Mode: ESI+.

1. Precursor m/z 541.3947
> 541.394	35 precursor
> 511.253	15
> 408.296	10
> 233.175	18 C12H25O4+
> 210.112	17
> 192.126	13
> 177.109	18
> 175.131	31
> 175.090	14
> 155.094	16
> 146.094	14
> 144.078	16
> 133.086	55
> 118.097	22
> 117.091	100 C6H13O2+
> 102.066	17
> 89.060	63 C4H9O2+
> 87.044	16 C4H7O2+
Interpretation: Tentative composition C27H57O10+. Eluted at 4.7 min.
Ranked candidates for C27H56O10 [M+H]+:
PPG (9), CC(O)COC(C)COC(C)COC(C)COC(C)COC(C)COC(C)COC(C)COC(C)CO: 0.21
CCCCCCCCCOCCOCCOCCOCCOCCOCCOCCOCCOCCO: 0.08
CCCCCCCCCC(O)COCCOCCOCCOCCOCCOCCOCCOCCO: 0.05
other: 0.66

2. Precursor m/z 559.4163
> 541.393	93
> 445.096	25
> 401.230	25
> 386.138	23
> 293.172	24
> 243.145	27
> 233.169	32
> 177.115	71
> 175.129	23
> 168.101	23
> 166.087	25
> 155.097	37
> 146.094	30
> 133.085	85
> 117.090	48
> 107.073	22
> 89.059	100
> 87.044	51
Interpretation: Fragments with one fitting formula: 89.059 C4H9O2+, 87.044 C4H7O2+. Commonly read as 89.059 (polyethylene glycol unit), though other structures fit. Eluted at 4.7 min.

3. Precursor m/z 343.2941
> 341.081	5
> 301.213	8
> 301.094	7
> 299.159	5
> 296.891	7
> 286.036	7
> 241.231	29
> 240.233	100 C15H30NO+
> 221.070	6
> 219.107	9
> 211.113	5
> 203.137	7
> 179.109	5
> 163.077	5
> 138.922	7
> 130.074	7
> 124.048	7
Interpretation: The ion is C19H39N2O3+. Likely class: Carboxylic acids and derivatives. A better scan would help confirm this. Eluted at 4.7 min.

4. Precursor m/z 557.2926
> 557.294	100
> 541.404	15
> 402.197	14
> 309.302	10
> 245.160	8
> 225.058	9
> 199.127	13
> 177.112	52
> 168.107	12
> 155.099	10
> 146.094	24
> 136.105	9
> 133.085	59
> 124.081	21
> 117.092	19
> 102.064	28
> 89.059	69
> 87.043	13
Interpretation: Fragments with one fitting formula: 89.059 C4H9O2+, 87.043 C4H7O2+. Commonly read as 89.059 (polyethylene glycol unit), though other structures fit. Eluted at 4.7 min.

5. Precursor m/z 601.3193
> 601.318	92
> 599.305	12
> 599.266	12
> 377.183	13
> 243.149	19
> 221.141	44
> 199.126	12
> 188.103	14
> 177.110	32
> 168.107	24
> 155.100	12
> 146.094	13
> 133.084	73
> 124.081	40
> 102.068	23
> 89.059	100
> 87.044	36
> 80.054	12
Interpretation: Fragments with one fitting formula: 89.059 C4H9O2+, 87.044 C4H7O2+. Commonly read as 89.059 (polyethylene glycol unit), though other structures fit. Eluted at 4.7 min.

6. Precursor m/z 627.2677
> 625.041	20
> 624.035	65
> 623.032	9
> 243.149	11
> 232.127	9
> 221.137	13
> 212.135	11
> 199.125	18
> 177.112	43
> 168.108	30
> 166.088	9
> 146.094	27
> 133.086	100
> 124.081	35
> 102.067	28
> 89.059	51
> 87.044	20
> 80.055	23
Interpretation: Fragments with one fitting formula: 89.059 C4H9O2+, 87.044 C4H7O2+. Commonly read as 89.059 (polyethylene glycol unit), though other structures fit. Eluted at 4.7 min.

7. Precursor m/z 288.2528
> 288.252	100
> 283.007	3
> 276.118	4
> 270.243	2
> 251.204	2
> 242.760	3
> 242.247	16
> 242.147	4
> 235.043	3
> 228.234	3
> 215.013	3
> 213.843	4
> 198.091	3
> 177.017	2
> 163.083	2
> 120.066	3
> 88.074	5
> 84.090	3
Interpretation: Ion C16H34NO3+, likely [M+H]+ of C16H33NO3; structure open. Eluted at 4.8 min.

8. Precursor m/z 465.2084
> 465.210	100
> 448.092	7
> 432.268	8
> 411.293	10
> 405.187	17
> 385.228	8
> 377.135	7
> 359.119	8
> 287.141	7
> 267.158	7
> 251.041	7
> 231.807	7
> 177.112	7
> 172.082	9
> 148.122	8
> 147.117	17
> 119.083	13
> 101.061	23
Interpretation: Tentative composition C22H34NaO9+. A better scan would help confirm this. Eluted at 4.8 min.

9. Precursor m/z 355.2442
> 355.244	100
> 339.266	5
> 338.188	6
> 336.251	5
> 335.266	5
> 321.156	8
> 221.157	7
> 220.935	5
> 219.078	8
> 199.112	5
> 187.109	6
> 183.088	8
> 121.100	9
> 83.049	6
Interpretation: Tentative composition C18H36NaO5+. Another ion of the same compound would help confirm this. Eluted at 4.8 min.

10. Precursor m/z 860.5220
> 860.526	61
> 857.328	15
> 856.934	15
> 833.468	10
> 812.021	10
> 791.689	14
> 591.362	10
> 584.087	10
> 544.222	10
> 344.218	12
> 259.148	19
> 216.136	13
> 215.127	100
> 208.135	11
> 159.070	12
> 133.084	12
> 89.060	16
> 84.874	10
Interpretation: Fragments with one fitting formula: 89.060 C4H9O2+. Commonly read as 89.060 (polyethylene glycol unit), though other structures fit. Eluted at 4.8 min.

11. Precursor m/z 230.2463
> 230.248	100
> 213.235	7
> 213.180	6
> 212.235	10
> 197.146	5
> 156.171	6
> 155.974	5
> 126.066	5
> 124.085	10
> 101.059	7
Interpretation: The ion is C14H32NO+. A better scan would help confirm this. Eluted at 4.8 min.

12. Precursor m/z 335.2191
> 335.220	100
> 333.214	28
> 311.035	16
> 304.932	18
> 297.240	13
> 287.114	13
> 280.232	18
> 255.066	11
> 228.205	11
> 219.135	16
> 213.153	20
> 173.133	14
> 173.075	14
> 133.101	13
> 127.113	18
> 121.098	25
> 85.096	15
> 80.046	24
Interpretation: Tentative composition C18H32NaO4+. A better scan would help confirm this. Eluted at 4.9 min.

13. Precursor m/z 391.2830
> 391.283	28 precursor
> 374.279	26
> 373.273	100 C24H37O3+ loss of H2O
> 356.266	13
> 355.263	88 C24H35O2+ loss of 2 H2O
> 338.254	8
> 337.252	13 C24H33O+ loss of 3 H2O
> 327.267	51 C23H35O+ loss of CH2O2 + H2O
> 319.244	9
> 309.259	15
> 243.174	6 C17H23O+
> 215.179	12 C16H23+
> 199.150	7
> 193.122	6 C12H17O2+
> 147.115	8
> 145.101	7 C11H13+
> 135.114	8
> 121.102	8 C9H13+
Interpretation: [M+H]+ of C24H38O4; best candidate, uncertain: 12-Ketolithocholic acid, CC(CCC(=O)O)C1CCC2C3CCC4CC(O)CCC4(C)C3CC(=O)C12C. Likely class: Steroids and steroid derivatives. Eluted at 4.9 min.
Ranked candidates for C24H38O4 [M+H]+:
12-Ketolithocholic acid, CC(CCC(=O)O)C1CCC2C3CCC4CC(O)CCC4(C)C3CC(=O)C12C: 0.57
CC(CCC(=O)O)C1CCC2C3CCC4CCCCC4(C)C3C(=O)C(O)C12C: 0.07
3beta-Hydroxy-11-oxo-5beta-cholan-24-oic Acid, CC(CCC(=O)O)C1CCC2C3CCC4CC(O)CCC4(C)C3C(=O)CC12C: 0.04
3a,7k-chenodeoxy-cholic-acid, CC(CCC(=O)O)C1CCC2C3C(=O)CC4CC(O)CCC4(C)C3CCC12C: 0.04
7beta-Hydroxy-12-oxo-5beta-cholan-24-oic Acid, CC(CCC(=O)O)C1CCC2C3C(O)CC4CCCCC4(C)C3CC(=O)C12C: 0.04
other: 0.24

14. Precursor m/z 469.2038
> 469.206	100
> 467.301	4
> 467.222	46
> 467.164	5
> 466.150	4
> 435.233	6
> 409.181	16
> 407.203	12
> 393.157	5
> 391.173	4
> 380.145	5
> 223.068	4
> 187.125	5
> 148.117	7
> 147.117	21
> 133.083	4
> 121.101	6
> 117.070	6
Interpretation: Tentative composition C21H34NaO10+. Eluted at 4.9 min.

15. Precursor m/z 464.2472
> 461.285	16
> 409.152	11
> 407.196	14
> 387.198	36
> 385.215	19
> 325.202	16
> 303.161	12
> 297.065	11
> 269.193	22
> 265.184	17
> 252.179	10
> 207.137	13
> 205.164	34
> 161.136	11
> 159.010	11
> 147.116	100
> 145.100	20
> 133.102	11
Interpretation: Tentative composition C21H38NO10+. A better scan would help confirm this. Eluted at 4.9 min.

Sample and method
Species: Homo sapiens
MS platform: maXis
Study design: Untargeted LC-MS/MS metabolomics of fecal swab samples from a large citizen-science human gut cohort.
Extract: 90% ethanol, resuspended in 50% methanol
Clinical group: unhealthy (not otherwise specified)
Material: feces
Study: AmericanGut3K dataset
Accession: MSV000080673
